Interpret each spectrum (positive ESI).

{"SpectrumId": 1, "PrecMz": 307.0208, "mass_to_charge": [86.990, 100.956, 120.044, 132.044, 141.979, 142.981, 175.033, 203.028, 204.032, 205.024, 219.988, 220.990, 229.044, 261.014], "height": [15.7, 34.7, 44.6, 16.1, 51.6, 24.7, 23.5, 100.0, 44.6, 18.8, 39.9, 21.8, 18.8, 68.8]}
Ion C13H11N2O3S2+, likely [M+H]+ of C13H10N2O3S2; structure open. Retention 5.1 min.
Peak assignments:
261.014: C12H9N2OS2+
229.044: C12H9N2OS+
219.988: C10H6NOS2+
203.028: C10H7N2OS+
175.033: C9H7N2S+
141.979: C5H4NS2+
132.044: C8H6NO+
120.044: C7H6NO+
86.990: C3H3OS+
Possible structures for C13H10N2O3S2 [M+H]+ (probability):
O=C(O)C1CSC(c2csc(-c3ccccc3O)n2)=N1, p=0.38
O=C(O)C1CSC(C=Cc2nc3ccc(O)cc3s2)=N1, p=0.04
something else, p=0.58

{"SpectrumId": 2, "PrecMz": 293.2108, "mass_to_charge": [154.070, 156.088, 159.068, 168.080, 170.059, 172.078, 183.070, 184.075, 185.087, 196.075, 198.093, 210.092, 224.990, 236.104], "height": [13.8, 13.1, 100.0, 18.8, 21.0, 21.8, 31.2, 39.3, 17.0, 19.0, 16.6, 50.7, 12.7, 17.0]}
Formula: undetermined. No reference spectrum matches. Retention 6.6 min.

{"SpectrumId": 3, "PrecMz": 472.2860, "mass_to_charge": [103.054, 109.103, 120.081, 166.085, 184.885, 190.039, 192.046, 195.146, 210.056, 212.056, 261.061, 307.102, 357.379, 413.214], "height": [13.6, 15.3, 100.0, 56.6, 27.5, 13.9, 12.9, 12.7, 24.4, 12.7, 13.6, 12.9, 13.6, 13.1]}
Losses from the precursor: C3H9N to 413.214. By mass alone: 120.081 C8H10N+, 103.054 C8H7+. Formula: undetermined. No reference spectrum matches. Retention 10.4 min.

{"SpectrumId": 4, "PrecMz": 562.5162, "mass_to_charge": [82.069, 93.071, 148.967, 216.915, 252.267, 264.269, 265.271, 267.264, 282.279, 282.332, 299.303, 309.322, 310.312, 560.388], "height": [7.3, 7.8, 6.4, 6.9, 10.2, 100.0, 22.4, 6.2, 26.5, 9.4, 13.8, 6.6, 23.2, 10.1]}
Likely the lipid Cer 36:3;O2 (C36H67NO3, [M+H]+). Retention 11.6 min.
Peak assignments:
310.312: C20H40NO+
282.279: C18H36NO+
264.269: C18H34N+
252.267: C17H34N+

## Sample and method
Organism listed for the study: Homo sapiens
Mass spectrometer: maXis
Preparation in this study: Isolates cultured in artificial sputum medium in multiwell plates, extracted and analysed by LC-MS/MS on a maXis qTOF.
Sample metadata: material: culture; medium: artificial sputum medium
Title: CF Strains ASM Media
